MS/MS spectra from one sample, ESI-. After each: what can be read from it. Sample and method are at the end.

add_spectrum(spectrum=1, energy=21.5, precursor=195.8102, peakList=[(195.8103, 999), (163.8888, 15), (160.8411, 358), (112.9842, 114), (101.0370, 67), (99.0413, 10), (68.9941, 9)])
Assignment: Likely inorganic or metal-containing ion. Retention 2003 s.

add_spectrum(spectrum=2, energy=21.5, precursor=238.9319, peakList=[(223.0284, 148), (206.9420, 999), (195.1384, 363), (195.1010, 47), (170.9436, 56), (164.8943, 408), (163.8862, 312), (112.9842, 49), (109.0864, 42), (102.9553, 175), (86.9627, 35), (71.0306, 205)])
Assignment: Likely inorganic or metal-containing ion. Retention 2003 s.

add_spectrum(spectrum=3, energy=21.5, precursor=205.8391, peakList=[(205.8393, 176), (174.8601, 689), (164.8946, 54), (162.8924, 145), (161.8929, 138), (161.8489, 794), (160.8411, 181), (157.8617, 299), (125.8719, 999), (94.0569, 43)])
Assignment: Likely inorganic or metal-containing ion. Retention 2003 s.

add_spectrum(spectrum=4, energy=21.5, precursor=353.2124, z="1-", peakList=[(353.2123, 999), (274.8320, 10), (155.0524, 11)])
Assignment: Ion formula probably C23H29O3-. This scan alone may not settle the call. Retention 2003 s.

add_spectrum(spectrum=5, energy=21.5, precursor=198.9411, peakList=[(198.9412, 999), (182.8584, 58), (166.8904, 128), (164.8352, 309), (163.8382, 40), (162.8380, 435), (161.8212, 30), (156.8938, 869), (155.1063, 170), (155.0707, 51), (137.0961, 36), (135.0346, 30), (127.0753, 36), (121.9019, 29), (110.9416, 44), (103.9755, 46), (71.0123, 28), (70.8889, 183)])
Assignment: Likely inorganic or metal-containing ion. The spectrum may be mixed. Retention 2004 s.

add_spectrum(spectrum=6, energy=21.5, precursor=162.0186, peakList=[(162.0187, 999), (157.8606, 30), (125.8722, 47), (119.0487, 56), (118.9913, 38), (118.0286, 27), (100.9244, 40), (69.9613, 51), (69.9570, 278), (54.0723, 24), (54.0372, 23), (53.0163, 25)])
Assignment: Likely inorganic or metal-containing ion. Retention 2004 s.

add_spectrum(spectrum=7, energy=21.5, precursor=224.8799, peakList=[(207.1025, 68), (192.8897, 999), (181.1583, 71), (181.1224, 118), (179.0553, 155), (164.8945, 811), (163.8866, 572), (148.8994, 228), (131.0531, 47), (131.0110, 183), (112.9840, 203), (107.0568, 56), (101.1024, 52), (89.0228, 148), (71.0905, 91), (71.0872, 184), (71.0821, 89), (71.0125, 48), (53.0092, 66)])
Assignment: Likely inorganic or metal-containing ion. The spectrum may be mixed. Retention 2004 s.

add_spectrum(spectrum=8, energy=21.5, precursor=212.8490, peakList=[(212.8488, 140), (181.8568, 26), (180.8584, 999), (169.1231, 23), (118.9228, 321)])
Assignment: Likely inorganic or metal-containing ion. The spectrum may be mixed. Retention 2005 s.

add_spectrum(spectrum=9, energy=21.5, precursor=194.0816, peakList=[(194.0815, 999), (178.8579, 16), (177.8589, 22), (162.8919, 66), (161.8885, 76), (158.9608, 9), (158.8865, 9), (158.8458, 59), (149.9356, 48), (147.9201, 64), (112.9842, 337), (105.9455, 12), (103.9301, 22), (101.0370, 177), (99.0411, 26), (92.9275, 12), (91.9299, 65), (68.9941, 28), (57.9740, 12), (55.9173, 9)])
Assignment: Likely inorganic or metal-containing ion. This scan alone may not settle the call. Retention 2005 s.

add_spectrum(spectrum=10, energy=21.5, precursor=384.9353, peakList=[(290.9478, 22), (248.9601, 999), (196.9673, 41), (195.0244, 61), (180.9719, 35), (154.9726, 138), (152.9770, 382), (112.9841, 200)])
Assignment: Likely inorganic or metal-containing ion. Retention 2005 s.

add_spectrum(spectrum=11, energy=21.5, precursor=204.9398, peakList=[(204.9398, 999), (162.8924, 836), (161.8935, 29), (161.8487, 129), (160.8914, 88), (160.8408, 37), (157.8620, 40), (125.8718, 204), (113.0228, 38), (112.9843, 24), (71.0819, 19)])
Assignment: Likely inorganic or metal-containing ion. Retention 2005 s.

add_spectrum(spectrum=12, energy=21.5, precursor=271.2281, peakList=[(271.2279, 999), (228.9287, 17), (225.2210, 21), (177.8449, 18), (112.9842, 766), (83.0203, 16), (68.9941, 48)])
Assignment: Ion formula probably C16H31O3-. This scan alone may not settle the call. The spectrum may be mixed. Retention 2005 s.

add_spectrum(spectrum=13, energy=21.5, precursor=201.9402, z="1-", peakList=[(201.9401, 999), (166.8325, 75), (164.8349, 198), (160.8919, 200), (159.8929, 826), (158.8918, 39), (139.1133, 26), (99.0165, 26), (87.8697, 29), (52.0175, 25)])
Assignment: Likely inorganic or metal-containing ion. Retention 2006 s.

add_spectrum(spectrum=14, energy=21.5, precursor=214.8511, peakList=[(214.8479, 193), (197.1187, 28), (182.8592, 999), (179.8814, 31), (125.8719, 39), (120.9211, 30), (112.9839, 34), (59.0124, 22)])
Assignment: Likely inorganic or metal-containing ion. This scan alone may not settle the call. The spectrum may be mixed. Retention 2006 s.

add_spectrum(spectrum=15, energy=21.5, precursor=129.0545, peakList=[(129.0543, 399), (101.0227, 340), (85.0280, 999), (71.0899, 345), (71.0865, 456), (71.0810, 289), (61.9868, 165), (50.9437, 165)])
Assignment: Precursor loses C2H4 to 101.0227. The spectrum may be mixed. Retention 2006 s.

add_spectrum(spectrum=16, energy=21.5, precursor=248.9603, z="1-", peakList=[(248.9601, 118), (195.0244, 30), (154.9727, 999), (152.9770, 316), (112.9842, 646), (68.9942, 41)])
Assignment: Likely inorganic or metal-containing ion. Retention 2006 s.

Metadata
Species: Solanum lycopersicum
Instrument: Thermo Q Exactive Plus Orbitrap
Preparation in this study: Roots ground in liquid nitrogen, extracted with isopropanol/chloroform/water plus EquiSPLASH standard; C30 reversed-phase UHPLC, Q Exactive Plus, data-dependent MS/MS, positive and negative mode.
Method: C30 reversed phase, negative mode
Extract: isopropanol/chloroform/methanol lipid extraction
Material: roots
Treatment: control (no waterlogging)
Strain: Moneymaker
Study: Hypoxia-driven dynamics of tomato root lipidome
